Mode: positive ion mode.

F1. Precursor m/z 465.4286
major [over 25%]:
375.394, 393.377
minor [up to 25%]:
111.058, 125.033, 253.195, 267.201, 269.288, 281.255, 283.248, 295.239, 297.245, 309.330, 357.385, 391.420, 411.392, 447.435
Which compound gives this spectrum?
Ion formula probably C30H57O3+. This ion alone may not settle the call. Some main peaks are unassigned, so the spectrum may be mixed. Elutes at 44.9 min.

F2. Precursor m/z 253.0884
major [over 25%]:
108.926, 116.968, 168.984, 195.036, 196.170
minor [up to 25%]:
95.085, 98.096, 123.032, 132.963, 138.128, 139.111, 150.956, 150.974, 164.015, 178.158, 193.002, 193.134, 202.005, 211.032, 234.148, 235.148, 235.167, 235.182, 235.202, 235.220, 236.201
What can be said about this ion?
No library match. No formula scored well. By mass alone: 95.085 C7H11+. Elutes at 45.0 min.

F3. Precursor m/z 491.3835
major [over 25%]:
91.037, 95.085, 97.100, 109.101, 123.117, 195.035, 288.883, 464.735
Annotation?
Ion formula probably C29H51N2O4+. Estimated probability 0.55. Elutes at 45.1 min.
Chance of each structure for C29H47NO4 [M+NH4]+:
  39% CC(=O)OC1CCC2(C)C(=C([N+](=O)[O-])CC3C2CCC2(C)C(C(C)CCCC(C)C)CCC32)C1
  61% other
Peaks:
  m/z 123.117 C9H15+
  m/z 109.101 C8H13+
  m/z 97.100 C7H13+
  m/z 95.085 C7H11+

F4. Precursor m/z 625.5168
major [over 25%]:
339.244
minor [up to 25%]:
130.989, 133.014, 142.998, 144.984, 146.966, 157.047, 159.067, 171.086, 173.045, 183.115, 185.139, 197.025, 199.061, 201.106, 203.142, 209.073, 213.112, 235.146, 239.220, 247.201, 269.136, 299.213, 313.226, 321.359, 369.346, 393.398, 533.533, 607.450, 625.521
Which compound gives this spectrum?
The ion is C41H69O4+. This scan alone may not settle the call. Some main peaks are unassigned, so the spectrum may be mixed. Elutes at 45.2 min.

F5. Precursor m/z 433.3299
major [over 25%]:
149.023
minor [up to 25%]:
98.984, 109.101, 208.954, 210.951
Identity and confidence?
Ion formula probably C27H45O4+. Estimated probability 0.58. Elutes at 45.4 min.
Chance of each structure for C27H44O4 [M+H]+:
  16% 2-O-decyl 1-O-nonyl benzene-1,2-dicarboxylate, CCCCCCCCCCOC(=O)c1ccccc1C(=O)OCCCCCCCCC
  84% other
Peaks:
  m/z 149.023 C8H5O3+

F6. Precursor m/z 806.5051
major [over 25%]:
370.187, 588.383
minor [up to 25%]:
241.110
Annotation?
Ion C48H69N3NaO6+, likely [M+Na]+ of C48H69N3O6; structure open. Likely class: Benzene and substituted derivatives. This scan alone may not settle the call. Estimated probability 0.75. Elutes at 45.7 min.
Chance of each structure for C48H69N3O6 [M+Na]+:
  30% Irganox 3114, CC(C)(C)c1cc(Cn2c(=O)n(Cc3cc(C(C)(C)C)c(O)c(C(C)(C)C)c3)c(=O)n(Cc3cc(C(C)(C)C)c(O)c(C(C)(C)C)c3)c2=O)cc(C(C)(C)C)c1O
  70% other
Peaks:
  m/z 370.187 C19H27N2NaO4+•

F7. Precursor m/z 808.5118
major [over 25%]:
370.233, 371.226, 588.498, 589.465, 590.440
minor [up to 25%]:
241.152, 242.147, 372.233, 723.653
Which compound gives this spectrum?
Ion formula probably C48H69N3NaO6+. The selected precursor is its M+2 isotope peak. Estimated probability 0.59. Elutes at 45.8 min.

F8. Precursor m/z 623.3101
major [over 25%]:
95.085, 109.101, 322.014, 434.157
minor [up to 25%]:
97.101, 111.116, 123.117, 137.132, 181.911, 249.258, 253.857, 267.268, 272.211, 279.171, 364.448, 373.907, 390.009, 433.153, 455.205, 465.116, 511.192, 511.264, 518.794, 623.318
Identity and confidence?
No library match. No formula scored well. By mass alone: 137.132 C10H17+, 123.117 C9H15+, 111.116 C8H15+, 109.101 C8H13+, 97.101 C7H13+, 95.085 C7H11+. Elutes at 46.0 min.

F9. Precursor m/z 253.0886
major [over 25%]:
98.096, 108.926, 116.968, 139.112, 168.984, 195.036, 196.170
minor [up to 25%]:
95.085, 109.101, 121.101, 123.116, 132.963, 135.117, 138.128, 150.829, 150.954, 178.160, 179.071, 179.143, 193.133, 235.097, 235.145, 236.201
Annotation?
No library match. No formula scored well. By mass alone: 139.112 C9H15O+, 135.117 C10H15+, 123.116 C9H15+, 121.101 C9H13+, 109.101 C8H13+, 95.085 C7H11+. Elutes at 46.2 min.

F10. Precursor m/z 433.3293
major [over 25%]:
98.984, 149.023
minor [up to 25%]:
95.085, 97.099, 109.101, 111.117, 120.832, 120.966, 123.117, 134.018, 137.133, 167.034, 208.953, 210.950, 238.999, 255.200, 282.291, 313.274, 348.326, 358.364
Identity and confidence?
Ion formula probably C27H45O4+. Estimated probability 0.58. Elutes at 46.7 min.
Chance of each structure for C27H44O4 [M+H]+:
  16% 2-O-decyl 1-O-nonyl benzene-1,2-dicarboxylate, CCCCCCCCCCOC(=O)c1ccccc1C(=O)OCCCCCCCCC
  84% other
Peaks:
  m/z 313.274 C19H37O3+ (loss of C8H8O)
  m/z 149.023 C8H5O3+
  m/z 123.117 C9H15+
  m/z 109.101 C8H13+
  m/z 95.085 C7H11+

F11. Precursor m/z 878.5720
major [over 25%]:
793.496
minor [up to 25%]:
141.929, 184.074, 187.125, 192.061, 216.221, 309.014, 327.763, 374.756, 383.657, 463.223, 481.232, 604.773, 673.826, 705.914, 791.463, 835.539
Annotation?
Ion formula probably C45H85NO13P+. This ion alone may not settle the call. Elutes at 46.8 min.

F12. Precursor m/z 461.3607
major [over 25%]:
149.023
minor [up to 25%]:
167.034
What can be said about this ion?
Ion C29H49O4+, likely [M+H]+ of C29H48O4; structure open. Likely class: Benzene and substituted derivatives. Estimated probability 0.89. Elutes at 47.0 min.
Chance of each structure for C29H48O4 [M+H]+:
  16% 1-O-decyl 2-O-undecyl benzene-1,2-dicarboxylate, CCCCCCCCCCCOC(=O)c1ccccc1C(=O)OCCCCCCCCCC
  10% 2-henicosoxycarbonylbenzoic acid, CCCCCCCCCCCCCCCCCCCCCOC(=O)c1ccccc1C(=O)O
  3% 2-O-heptan-2-yl 1-O-tetradecyl benzene-1,2-dicarboxylate, CCCCCCCCCCCCCCOC(=O)c1ccccc1C(=O)OC(C)CCCCC
  71% other
Peaks:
  m/z 167.034 C8H7O4+
  m/z 149.023 C8H5O3+

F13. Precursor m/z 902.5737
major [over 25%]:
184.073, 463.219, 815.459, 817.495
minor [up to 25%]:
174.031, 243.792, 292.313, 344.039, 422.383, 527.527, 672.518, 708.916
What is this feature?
Ion formula probably C47H85NO13P+. This ion alone may not settle the call. Elutes at 47.2 min.

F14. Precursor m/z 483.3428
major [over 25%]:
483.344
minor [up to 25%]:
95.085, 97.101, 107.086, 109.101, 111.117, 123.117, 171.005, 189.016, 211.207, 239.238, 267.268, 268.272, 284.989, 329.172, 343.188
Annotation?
[M+Na]+ of C29H48O4; a weak lead is 2-O-(8-methylnonyl) 1-O-undecyl benzene-1,2-dicarboxylate, CCCCCCCCCCCOC(=O)c1ccccc1C(=O)OCCCCCCCC(C)C or something close to it. Likely class: Benzene and substituted derivatives. Estimated probability 0.52. Elutes at 47.5 min.
Chance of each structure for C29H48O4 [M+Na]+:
  27% 1-O-decyl 2-O-undecyl benzene-1,2-dicarboxylate, CCCCCCCCCCCOC(=O)c1ccccc1C(=O)OCCCCCCCCCC
  10% 1-O-decyl 2-O-(9-methyldecyl) benzene-1,2-dicarboxylate, CCCCCCCCCCOC(=O)c1ccccc1C(=O)OCCCCCCCCC(C)C
  7% CC(C)CCCCCCCCOC(=O)c1ccccc1C(=O)OCCCCCCCC(C)C
  5% 2-O-(8-methylnonyl) 1-O-undecyl benzene-1,2-dicarboxylate, CCCCCCCCCCCOC(=O)c1ccccc1C(=O)OCCCCCCCC(C)C
  51% other
Peaks:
  m/z 483.344 precursor
  m/z 343.188 C19H28NaO4+ (loss of C10H20)
  m/z 329.172 C18H26NaO4+ (loss of C11H22)
  m/z 267.268 C18H35O+
  m/z 239.238 C16H31O+
  m/z 189.016 C8H6NaO4+
  m/z 109.101 C8H13+
  m/z 97.101 C7H13+
  m/z 95.085 C7H11+

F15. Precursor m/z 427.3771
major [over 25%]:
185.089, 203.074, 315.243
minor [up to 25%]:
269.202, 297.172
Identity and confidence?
The ion is C26H51O4+. This scan alone may not settle the call. Some main peaks are unassigned, so the spectrum may be mixed. Elutes at 47.6 min.

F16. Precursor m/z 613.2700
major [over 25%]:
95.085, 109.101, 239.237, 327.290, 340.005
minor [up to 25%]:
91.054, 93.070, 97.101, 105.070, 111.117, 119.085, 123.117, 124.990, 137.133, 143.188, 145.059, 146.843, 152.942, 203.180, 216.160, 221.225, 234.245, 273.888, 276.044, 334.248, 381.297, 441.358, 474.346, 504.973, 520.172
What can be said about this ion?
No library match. Formula candidates: C27H41N4O12+, score 0.11. By mass alone: 137.133 C10H17+, 123.117 C9H15+, 119.085 C9H11+, 111.117 C8H15+, 109.101 C8H13+, 105.070 C8H9+, 97.101 C7H13+, 95.085 C7H11+. Elutes at 47.7 min.

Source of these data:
Sample origin: Homo sapiens
Acquired on: LTQ Orbitrap Velos
Study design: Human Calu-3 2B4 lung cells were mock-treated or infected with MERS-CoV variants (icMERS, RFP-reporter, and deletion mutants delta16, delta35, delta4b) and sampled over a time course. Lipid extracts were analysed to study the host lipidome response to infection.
Material: Calu-3 2B4 cells
Time: 3 hours
Method: lipidomics, positive mode
Treatment: MERS-CoV delta4b mutant infection
Title: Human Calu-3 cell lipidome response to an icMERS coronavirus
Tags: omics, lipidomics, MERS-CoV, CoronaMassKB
